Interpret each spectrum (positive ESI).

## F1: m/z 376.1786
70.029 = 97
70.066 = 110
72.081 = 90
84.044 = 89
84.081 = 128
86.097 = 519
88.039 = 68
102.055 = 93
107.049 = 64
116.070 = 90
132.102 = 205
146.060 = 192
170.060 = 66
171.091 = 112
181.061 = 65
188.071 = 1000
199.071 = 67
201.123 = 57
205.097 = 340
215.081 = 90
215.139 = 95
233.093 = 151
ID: Formula candidates: C20H27ClN3O2+ 0.19. Low-mass fragments fit 171.091 C11H11N2+, 116.070 C5H10NO2+, 102.055 C4H8NO2+, 88.039 C3H6NO2+, 86.097 C5H12N+, 84.081 C5H10N+, 84.044 C4H6NO+, 72.081 C4H10N+, 70.066 C4H8N+, 70.029 C3H4NO+. Retention time: 1.5 min.

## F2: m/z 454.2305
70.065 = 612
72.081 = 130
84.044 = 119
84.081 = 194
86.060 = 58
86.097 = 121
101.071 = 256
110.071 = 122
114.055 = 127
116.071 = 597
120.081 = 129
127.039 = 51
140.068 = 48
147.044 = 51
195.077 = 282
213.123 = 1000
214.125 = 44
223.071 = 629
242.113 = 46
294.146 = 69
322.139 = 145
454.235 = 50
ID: Likely formula C20H31N5O7 ([M+H]+, ion C20H32N5O7+). Likely class: Polypeptides. Retention time: 1.5 min.
Fragment ions: m/z 70.065 C4H8N+ | m/z 72.081 C4H10N+ | m/z 84.044 C4H6NO+ | m/z 84.081 C5H10N+ | m/z 86.060 C4H8NO+ | m/z 86.097 C5H12N+ | m/z 101.071 C4H9N2O+ | m/z 110.071 C5H8N3+ | m/z 114.055 C5H8NO2+ | m/z 116.071 C5H10NO2+ | m/z 120.081 C8H10N+ | m/z 127.039 C6H7O3+ | m/z 147.044 C9H7O2+ | m/z 195.077 C9H11N2O3+ | m/z 213.123 C10H17N2O3+ | m/z 223.071 C10H11N2O4+ | m/z 242.113 C10H16N3O4+ | m/z 294.146 C14H20N3O4+ | m/z 322.139 C15H20N3O5+ | m/z 454.235 precursor
Possible structures for C20H31N5O7 [M+H]+ (probability): CC(=O)NC(C)C(=O)NC(CCC(N)=O)C(=O)N1CCCC1C(=O)N1CCCC1C(=O)O (in silico): 0.22 | none of these: 0.78

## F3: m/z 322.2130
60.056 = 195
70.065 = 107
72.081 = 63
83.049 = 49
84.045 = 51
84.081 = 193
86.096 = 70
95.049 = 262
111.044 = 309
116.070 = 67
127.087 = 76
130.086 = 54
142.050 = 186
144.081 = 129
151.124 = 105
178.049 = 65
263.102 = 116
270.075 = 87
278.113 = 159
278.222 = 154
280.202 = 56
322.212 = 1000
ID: Formula candidates: C17H28N3O3+ 0.14. Losses from the precursor: C2H2O to 280.202, CO2 to 278.222. Low-mass fragments fit 151.124 C9H15N2+, 144.081 C10H10N+, 142.050 C6H8NO3+, 116.070 C5H10NO2+, 86.096 C5H12N+, 84.081 C5H10N+, 84.045 C4H6NO+, 72.081 C4H10N+, 70.065 C4H8N+. Retention time: 1.5 min.

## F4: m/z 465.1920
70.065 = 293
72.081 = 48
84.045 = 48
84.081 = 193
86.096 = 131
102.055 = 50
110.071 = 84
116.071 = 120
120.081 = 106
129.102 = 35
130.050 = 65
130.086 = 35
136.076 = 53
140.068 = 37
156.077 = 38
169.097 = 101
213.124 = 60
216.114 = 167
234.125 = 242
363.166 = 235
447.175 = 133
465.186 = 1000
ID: Low-mass fragments fit 130.050 C5H8NO3+, 120.081 C8H10N+, 116.071 C5H10NO2+, 110.071 C5H8N3+, 102.055 C4H8NO2+, 86.096 C5H12N+, 84.081 C5H10N+, 84.045 C4H6NO+, 72.081 C4H10N+, 70.065 C4H8N+. Retention time: 1.5 min.

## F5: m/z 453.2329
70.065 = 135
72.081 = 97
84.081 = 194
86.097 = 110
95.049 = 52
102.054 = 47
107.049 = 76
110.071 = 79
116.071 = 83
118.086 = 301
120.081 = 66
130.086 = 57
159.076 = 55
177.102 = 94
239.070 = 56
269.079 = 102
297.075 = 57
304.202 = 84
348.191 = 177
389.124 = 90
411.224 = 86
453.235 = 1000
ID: Losses from the precursor: C2H2O to 411.224. Low-mass fragments fit 159.076 C6H11N2O3+, 120.081 C8H10N+, 118.086 C5H12NO2+, 116.071 C5H10NO2+, 102.054 C4H8NO2+, 86.097 C5H12N+, 84.081 C5H10N+, 72.081 C4H10N+, 70.065 C4H8N+. Retention time: 1.6 min.

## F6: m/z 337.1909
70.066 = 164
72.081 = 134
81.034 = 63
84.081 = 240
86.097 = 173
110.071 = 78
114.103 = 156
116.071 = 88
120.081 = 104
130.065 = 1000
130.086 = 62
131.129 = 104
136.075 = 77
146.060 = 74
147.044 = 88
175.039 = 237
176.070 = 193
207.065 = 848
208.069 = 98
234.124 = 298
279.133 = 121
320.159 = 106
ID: Low-mass fragments fit 131.129 C5H15N4+, 130.065 C9H8N+, 120.081 C8H10N+, 116.071 C5H10NO2+, 86.097 C5H12N+, 84.081 C5H10N+, 72.081 C4H10N+, 70.066 C4H8N+. Retention time: 1.7 min.

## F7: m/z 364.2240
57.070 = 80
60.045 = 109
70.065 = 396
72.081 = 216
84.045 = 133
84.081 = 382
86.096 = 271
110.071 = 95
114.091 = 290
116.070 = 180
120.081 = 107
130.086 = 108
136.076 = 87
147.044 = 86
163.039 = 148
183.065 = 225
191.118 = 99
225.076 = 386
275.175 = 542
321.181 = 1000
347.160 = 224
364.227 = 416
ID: Low-mass fragments fit 120.081 C8H10N+, 116.070 C5H10NO2+, 86.096 C5H12N+, 84.081 C5H10N+, 84.045 C4H6NO+, 72.081 C4H10N+, 70.065 C4H8N+, 60.045 C2H6NO+, 57.070 C4H9+. Retention time: 1.8 min.

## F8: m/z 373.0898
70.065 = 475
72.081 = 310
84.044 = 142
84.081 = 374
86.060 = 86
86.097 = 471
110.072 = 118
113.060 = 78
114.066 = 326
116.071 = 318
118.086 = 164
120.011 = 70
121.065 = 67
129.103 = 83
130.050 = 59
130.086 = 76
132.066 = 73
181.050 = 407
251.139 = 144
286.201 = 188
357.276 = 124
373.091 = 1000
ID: Low-mass fragments fit 132.066 C5H10NO3+, 130.050 C5H8NO3+, 129.103 C6H13N2O+, 121.065 C8H9O+, 118.086 C5H12NO2+, 116.071 C5H10NO2+, 86.097 C5H12N+, 86.060 C4H8NO+, 84.081 C5H10N+, 84.044 C4H6NO+, 72.081 C4H10N+, 70.065 C4H8N+. Retention time: 1.8 min.

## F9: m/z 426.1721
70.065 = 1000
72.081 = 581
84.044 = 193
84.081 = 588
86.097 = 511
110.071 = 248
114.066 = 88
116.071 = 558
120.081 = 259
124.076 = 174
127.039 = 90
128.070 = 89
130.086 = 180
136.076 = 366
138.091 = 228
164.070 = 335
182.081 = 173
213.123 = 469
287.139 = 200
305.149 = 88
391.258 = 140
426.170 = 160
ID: Formula candidates: C15H28N3O11+ 0.15. Low-mass fragments fit 120.081 C8H10N+, 116.071 C5H10NO2+, 110.071 C5H8N3+, 86.097 C5H12N+, 84.081 C5H10N+, 84.044 C4H6NO+, 72.081 C4H10N+, 70.065 C4H8N+. Retention time: 1.8 min.

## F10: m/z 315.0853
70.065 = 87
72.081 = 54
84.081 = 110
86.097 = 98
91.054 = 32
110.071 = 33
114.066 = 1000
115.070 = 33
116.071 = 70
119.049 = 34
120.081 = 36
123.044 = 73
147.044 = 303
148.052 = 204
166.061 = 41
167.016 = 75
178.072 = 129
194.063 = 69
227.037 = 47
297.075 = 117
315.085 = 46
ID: Formula candidates: C11H16N4O5P+ 0.23. Losses from the precursor: H2O to 297.075. Low-mass fragments fit 116.071 C5H10NO2+, 86.097 C5H12N+, 84.081 C5H10N+, 72.081 C4H10N+, 70.065 C4H8N+. Retention time: 1.8 min.

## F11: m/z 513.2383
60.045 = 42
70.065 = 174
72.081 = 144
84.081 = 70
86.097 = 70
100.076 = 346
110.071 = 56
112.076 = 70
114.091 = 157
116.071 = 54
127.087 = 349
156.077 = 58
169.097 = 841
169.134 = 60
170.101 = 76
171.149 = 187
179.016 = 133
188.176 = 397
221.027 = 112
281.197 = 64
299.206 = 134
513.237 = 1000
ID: Low-mass fragments fit 116.071 C5H10NO2+, 86.097 C5H12N+, 84.081 C5H10N+, 72.081 C4H10N+, 70.065 C4H8N+. Retention time: 1.8 min.

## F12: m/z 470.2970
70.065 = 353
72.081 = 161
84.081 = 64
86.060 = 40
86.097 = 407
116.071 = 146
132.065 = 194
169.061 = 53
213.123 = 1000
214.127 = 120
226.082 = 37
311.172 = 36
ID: Low-mass fragments fit 169.061 C7H9N2O3+, 132.065 C5H10NO3+, 116.071 C5H10NO2+, 86.097 C5H12N+, 84.081 C5H10N+, 72.081 C4H10N+, 70.065 C4H8N+. Retention time: 1.8 min.

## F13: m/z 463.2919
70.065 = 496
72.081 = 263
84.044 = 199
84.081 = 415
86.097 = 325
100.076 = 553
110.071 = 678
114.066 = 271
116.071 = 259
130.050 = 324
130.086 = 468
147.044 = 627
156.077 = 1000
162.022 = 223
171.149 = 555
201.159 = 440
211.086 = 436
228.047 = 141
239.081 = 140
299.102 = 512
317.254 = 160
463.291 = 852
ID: Formula candidates: C24H39N4O5+ 0.09. Low-mass fragments fit 130.050 C5H8NO3+, 116.071 C5H10NO2+, 86.097 C5H12N+, 84.081 C5H10N+, 84.044 C4H6NO+, 72.081 C4H10N+, 70.065 C4H8N+. Retention time: 1.9 min.

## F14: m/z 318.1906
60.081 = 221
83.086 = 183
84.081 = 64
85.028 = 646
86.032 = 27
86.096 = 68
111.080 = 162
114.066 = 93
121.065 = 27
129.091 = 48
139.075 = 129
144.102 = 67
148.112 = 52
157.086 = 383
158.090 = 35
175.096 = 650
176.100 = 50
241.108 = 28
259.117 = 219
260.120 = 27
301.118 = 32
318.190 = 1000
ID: A weak lead: CAR 8:1;O2, C15H27NO6, [M+H]+. Retention time: 1.9 min.
Fragment ions: m/z 60.081 C3H10N+ | m/z 83.086 C6H11+ | m/z 84.081 C5H10N+ | m/z 85.028 C4H5O2+ | m/z 86.096 C5H12N+ | m/z 111.080 C7H11O+ | m/z 121.065 C8H9O+ | m/z 129.091 C7H13O2+ | m/z 139.075 C8H11O2+ | m/z 144.102 C7H14NO2+ | m/z 148.112 C10H14N+ | m/z 157.086 C8H13O3+ | m/z 175.096 C8H15O4+ | m/z 241.108 C12H17O5+ (C3H11NO lost) | m/z 259.117 C12H19O6+ (C3H9N lost) | m/z 318.190 precursor

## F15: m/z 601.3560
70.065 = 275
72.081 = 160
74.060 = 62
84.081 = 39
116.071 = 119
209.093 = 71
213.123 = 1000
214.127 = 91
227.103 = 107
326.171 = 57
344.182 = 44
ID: Ion formula probably C27H49N6O9+. Retention time: 1.9 min.
Fragment ions: m/z 70.065 C4H8N+ | m/z 72.081 C4H10N+ | m/z 74.060 C3H8NO+ | m/z 116.071 C5H10NO2+ | m/z 209.093 C10H13N2O3+ | m/z 213.123 C10H17N2O3+ | m/z 326.171 C15H24N3O5+ | m/z 344.182 C15H26N3O6+

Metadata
Source: Mus musculus
MS platform: Q Exactive
Preparation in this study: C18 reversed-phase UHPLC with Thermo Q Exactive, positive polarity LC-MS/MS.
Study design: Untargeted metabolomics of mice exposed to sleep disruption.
Strain: C57BL/6N
Treatment: sleep disruption (group not specified)
Method: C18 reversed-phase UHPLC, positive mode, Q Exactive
Title: ONR MouseStudy
Keywords: Sleep disruption
MassIVE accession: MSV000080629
